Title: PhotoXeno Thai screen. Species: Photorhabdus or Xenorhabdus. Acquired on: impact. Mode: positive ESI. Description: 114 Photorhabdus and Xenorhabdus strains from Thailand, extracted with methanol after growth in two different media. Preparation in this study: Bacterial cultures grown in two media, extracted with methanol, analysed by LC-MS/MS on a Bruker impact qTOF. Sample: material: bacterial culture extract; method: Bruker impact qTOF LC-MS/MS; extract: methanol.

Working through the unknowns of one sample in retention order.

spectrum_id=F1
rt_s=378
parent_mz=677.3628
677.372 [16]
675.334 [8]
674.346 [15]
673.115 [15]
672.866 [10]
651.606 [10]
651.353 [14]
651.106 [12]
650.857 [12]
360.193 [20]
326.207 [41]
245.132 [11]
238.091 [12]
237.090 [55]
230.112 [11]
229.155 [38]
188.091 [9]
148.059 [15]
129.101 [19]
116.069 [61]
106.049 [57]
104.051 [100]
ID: Tentative composition C36H49N6O7+. This scan alone may not settle the call.
Peak assignments: 651.353 C34H47N6O7+ (loss of C2H2); 230.112 C9H16N3O4+; 129.101 C6H13N2O+; 116.069 C5H10NO2+; 106.049 C3H8NO3+

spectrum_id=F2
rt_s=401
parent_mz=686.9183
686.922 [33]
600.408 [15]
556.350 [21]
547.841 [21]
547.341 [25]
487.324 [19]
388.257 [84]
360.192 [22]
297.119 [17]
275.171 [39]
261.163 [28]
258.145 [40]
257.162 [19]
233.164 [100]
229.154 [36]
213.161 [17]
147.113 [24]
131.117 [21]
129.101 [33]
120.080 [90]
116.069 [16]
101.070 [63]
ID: Small ions: 116.069 C5H10NO2+, 101.070 C4H9N2O+.

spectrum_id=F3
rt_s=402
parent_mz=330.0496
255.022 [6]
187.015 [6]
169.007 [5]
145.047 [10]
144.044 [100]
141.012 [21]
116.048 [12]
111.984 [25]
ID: Likely Indolokine A3, O=C(O)CNC(=O)c1csc(C(=O)c2c[nH]c3ccccc23)n1 (C15H11N3O4S, [M+H]+). Class: Carboxylic acids and derivatives.
Peak assignments: 255.022 C13H7N2O2S+ (*C(=O)c1csc(C(=O)c2c[nH]c3ccccc23)n1); 169.007 C6H5N2O2S+; 144.044 C9H6NO+ (*C(=O)c1c[nH]c2ccccc12); 141.012 C5H5N2OS+; 116.048 C8H6N+ (*c1c[nH]c2ccccc12); 111.984 C4H2NOS+
Possible structures for C15H11N3O4S [M+H]+ (probability): Indolokine A3, O=C(O)CNC(=O)c1csc(C(=O)c2c[nH]c3ccccc23)n1 (0.79); none of these (0.21)

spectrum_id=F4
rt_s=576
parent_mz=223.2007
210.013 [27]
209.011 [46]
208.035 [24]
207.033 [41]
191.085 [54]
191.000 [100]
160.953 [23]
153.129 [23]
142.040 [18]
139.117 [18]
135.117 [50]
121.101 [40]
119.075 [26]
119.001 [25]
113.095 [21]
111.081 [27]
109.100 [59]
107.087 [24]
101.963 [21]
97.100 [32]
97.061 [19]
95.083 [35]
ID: No annotation.

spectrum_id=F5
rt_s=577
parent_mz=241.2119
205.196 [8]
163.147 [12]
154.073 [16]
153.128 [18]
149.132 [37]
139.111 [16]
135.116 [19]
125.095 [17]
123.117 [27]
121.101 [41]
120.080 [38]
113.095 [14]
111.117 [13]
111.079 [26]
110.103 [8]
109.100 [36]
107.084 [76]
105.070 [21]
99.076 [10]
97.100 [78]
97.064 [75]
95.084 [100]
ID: Candidate ion formulas, none certain: C15H29O2+ 0.63. If C15H29O2+: fragments: 205.196 C15H25+, 163.147 C12H19+, 153.128 C10H17O+, 139.111 C9H15O+, 125.095 C8H13O+, 123.117 C9H15+, 121.101 C9H13+, 113.095 C7H13O+, 111.117 C8H15+, 111.079 C7H11O+, 109.100 C8H13+, 107.084 C8H11+, 105.070 C8H9+, 97.100 C7H13+, 97.064 C6H9O+, 95.084 C7H11+.

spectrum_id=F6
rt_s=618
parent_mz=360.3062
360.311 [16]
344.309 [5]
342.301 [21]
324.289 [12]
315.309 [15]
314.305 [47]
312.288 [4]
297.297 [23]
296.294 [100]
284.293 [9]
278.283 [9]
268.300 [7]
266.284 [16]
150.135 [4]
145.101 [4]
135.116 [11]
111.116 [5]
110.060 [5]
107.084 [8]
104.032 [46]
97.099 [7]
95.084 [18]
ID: C20H42NO4+; most likely C20H41NO4 as [M+H]+. No structure assigned. Class: Fatty Acyls.
Peak assignments: 360.311 precursor; 342.301 C20H40NO3+ (loss of H2O); 324.289 C20H38NO2+ (loss of 2 H2O); 314.305 C19H40NO2+ (loss of CH2O2); 312.288 C19H38NO2+ (loss of CH4O2); 296.294 C19H38NO+ (loss of CH2O2 + H2O); 284.293 C18H38NO+ (loss of C2H4O3); 278.283 C19H36N+ (loss of CH6O4); 268.300 C18H38N+ (loss of C2H4O4); 266.284 C18H36N+ (loss of C2H6O4); 145.101 C11H13+; 135.116 C10H15+; 111.116 C8H15+; 110.060 C6H8NO+; 107.084 C8H11+; 104.032 C3H6NO3+; 95.084 C7H11+

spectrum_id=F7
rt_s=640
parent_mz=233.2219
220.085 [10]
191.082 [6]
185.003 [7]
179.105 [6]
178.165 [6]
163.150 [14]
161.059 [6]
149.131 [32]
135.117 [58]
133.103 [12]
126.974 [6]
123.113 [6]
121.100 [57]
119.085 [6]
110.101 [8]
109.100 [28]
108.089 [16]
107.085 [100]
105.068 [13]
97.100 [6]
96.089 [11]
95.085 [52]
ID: Small ions: 97.100 C7H13+.

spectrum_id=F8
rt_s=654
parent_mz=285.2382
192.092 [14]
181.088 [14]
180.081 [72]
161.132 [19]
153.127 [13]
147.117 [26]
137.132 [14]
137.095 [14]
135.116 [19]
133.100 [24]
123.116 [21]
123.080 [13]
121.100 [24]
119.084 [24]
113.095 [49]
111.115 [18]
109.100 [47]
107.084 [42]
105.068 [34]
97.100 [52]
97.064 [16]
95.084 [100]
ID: Small ions: 111.115 C8H15+, 97.100 C7H13+.
